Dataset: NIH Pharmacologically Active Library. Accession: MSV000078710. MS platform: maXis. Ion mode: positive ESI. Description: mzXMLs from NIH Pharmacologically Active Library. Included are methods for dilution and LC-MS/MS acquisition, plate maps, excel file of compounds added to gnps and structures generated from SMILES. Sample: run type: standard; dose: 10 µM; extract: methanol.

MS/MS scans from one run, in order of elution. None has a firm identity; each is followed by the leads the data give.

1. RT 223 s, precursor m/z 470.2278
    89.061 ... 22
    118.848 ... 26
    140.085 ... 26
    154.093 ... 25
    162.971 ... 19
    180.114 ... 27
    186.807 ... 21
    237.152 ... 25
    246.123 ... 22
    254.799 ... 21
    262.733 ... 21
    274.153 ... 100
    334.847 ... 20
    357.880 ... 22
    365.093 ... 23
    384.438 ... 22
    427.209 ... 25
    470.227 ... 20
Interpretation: [M+H]+ of C25H32ClN5O2, probably nefazodone, CCc1nn(CCCN2CCN(c3cccc(Cl)c3)CC2)c(=O)n1CCOc1ccccc1. Some main peaks are unassigned, so the spectrum may be mixed.

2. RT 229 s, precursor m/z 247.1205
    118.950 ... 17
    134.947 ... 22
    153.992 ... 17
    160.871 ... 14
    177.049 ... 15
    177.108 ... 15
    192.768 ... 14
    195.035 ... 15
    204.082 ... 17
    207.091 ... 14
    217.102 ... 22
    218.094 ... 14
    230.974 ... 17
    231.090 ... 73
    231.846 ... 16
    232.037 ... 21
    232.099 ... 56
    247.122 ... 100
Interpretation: Best ion formula, uncertain: C17H15N2+.

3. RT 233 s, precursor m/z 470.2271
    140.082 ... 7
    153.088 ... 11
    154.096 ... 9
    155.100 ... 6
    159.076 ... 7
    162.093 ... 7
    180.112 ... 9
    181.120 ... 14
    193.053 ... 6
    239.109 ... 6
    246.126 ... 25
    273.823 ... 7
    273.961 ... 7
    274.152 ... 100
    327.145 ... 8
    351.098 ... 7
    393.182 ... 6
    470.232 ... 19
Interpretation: [M+H]+ of C25H32ClN5O2, probably nefazodone, CCc1nn(CCCN2CCN(c3cccc(Cl)c3)CC2)c(=O)n1CCOc1ccccc1. (p = 0.85).
Possible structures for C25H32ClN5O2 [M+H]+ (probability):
nefazodone, CCc1nn(CCCN2CCN(c3cccc(Cl)c3)CC2)c(=O)n1CCOc1ccccc1, p=85%
CCc1nn(CCOc2ccccc2)c(=O)n1CCCN1CCN(c2cccc(Cl)c2)CC1, p=8%
none of these, p=7%
Assigned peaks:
140.082 C6H10N3O+
154.096 C7H12N3O+
180.112 C9H14N3O+
193.053 C10H10ClN2+
274.152 C15H20N3O2+ from *CCCn1nc(CC)n(CCOc2ccccc2)c1=O
393.182 C23H26ClN4+ loss of C2H7NO2
470.232 precursor

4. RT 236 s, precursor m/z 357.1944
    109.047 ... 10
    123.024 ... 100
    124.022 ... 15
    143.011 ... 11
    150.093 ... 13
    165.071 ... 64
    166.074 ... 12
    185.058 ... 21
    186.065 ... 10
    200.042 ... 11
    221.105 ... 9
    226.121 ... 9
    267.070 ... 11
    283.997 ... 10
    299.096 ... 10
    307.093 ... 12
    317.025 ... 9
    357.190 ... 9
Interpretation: [M+H]+ of C21H25FN2O2; best candidate, uncertain: Fluanisone, COc1ccccc1N1CCN(CCCC(=O)c2ccc(F)cc2)CC1. (p = 0.56).
Possible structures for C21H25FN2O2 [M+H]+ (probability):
Fluanisone, COc1ccccc1N1CCN(CCCC(=O)c2ccc(F)cc2)CC1, p=56%
COc1ccccc1N1CCN(CCCC(=O)c2cccc(F)c2)CC1, p=9%
none of these, p=35%
Assigned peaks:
150.093 C6H13FNO2+
185.058 C12H9O2+

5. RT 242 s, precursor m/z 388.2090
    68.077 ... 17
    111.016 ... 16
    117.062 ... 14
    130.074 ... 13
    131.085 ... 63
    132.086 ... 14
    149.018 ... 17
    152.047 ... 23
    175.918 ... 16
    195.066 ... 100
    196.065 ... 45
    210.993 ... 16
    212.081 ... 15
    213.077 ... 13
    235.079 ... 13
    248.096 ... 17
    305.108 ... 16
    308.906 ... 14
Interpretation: [M+H]+ of C22H29NO5; best candidate, uncertain: Trimebutine, CCC(COC(=O)c1cc(OC)c(OC)c(OC)c1)(c1ccccc1)N(C)C. Some main peaks are unassigned, so the spectrum may be mixed.

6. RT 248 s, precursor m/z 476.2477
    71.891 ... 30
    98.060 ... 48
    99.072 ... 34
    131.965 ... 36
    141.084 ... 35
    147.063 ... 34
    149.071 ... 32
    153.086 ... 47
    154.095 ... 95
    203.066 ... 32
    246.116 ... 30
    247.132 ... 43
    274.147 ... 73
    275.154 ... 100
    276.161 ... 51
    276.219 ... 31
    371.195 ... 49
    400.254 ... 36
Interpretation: [M+H]+ of C29H31F2N3O; best candidate, uncertain: Fluspirilen, O=C1NCN(c2ccccc2)C12CCN(CCCC(c1ccc(F)cc1)c1ccc(F)cc1)CC2. (p = 0.56).
Possible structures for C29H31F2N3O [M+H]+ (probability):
Fluspirilen, O=C1NCN(c2ccccc2)C12CCN(CCCC(c1ccc(F)cc1)c1ccc(F)cc1)CC2, p=56%
none of these, p=44%
Assigned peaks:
98.060 C5H8NO+
141.084 C4H11F2N2O+
147.063 C7H9F2O+
149.071 C8H9N2O+
203.066 C13H9F2+
371.195 C22H25F2N2O+

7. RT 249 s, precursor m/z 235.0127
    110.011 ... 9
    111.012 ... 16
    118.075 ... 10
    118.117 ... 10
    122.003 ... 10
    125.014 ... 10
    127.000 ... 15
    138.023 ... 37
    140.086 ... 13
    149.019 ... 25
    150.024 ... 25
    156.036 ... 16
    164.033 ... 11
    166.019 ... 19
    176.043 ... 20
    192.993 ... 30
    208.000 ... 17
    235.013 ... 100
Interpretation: [M+H]+ of C8H5F3N2OS; best candidate, uncertain: Riluzole, Nc1nc2ccc(OC(F)(F)F)cc2s1. (p = 0.56).
Possible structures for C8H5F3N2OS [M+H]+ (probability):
Riluzole, Nc1nc2ccc(OC(F)(F)F)cc2s1, p=56%
5-(trifluoromethoxy)-1,3-benzothiazol-2-amine, Nc1nc2cc(OC(F)(F)F)ccc2s1, p=4%
none of these, p=40%
Assigned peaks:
125.014 C5H2FN2O+
164.033 C6H5F3NO+ loss of C2HNS
192.993 C7H4F3OS+ loss of CH2N2
235.013 precursor

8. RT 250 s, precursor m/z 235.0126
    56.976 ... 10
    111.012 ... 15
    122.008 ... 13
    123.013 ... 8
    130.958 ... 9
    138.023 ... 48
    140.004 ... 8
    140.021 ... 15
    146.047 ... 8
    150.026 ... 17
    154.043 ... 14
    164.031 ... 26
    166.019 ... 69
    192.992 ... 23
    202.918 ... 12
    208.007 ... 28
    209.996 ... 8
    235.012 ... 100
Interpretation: [M+H]+ of C8H5F3N2OS; best candidate, uncertain: Riluzole, Nc1nc2ccc(OC(F)(F)F)cc2s1. (p = 0.56).
Possible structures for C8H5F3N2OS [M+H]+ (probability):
Riluzole, Nc1nc2ccc(OC(F)(F)F)cc2s1, p=56%
5-(trifluoromethoxy)-1,3-benzothiazol-2-amine, Nc1nc2cc(OC(F)(F)F)ccc2s1, p=4%
none of these, p=40%
Assigned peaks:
164.031 C6H5F3NO+ loss of C2HNS
192.992 C7H4F3OS+ loss of CH2N2
235.012 precursor
